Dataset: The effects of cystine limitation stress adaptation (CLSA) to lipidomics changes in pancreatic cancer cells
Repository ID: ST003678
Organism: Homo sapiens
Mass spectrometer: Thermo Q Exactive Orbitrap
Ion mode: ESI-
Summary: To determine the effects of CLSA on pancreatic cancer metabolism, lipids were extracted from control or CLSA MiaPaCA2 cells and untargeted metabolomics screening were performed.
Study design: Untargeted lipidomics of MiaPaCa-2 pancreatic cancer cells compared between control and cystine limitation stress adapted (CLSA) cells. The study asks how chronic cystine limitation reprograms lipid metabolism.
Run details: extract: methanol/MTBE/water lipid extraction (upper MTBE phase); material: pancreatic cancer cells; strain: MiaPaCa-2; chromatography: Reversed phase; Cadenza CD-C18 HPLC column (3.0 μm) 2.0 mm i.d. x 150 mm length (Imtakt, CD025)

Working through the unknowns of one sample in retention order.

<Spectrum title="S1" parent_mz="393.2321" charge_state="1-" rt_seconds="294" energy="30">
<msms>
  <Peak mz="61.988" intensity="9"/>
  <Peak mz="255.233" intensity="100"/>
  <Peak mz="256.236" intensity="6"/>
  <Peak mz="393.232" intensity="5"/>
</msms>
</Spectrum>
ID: Tentative formulas, best first: C19H37O6S-, score 0.14.

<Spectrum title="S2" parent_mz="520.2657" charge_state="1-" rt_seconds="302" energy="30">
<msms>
  <Peak mz="61.988" intensity="6"/>
  <Peak mz="109.125" intensity="3"/>
  <Peak mz="118.978" intensity="3"/>
  <Peak mz="143.188" intensity="3"/>
  <Peak mz="196.038" intensity="4"/>
  <Peak mz="196.787" intensity="3"/>
  <Peak mz="208.824" intensity="3"/>
  <Peak mz="223.174" intensity="3"/>
  <Peak mz="255.233" intensity="100" assignment="C16H31O2-"/>
  <Peak mz="274.320" intensity="3"/>
  <Peak mz="288.887" intensity="3"/>
  <Peak mz="317.306" intensity="3"/>
  <Peak mz="452.278" intensity="6"/>
</msms>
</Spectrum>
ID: Tentatively the lipid LPE 16:0 (C21H44NO7P, [M-H+HCOONa]-). Another ion of the same compound would help confirm this. Estimated probability 0.69.

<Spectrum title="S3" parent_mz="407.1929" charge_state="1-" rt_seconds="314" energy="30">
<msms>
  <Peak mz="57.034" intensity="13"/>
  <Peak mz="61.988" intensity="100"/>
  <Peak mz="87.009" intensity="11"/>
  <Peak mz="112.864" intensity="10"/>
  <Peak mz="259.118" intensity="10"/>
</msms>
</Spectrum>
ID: Tentative formulas, best first: C19H27N4O6-, score 0.13. By mass alone: 87.009 C3H3O3-, 57.034 C3H5O-.
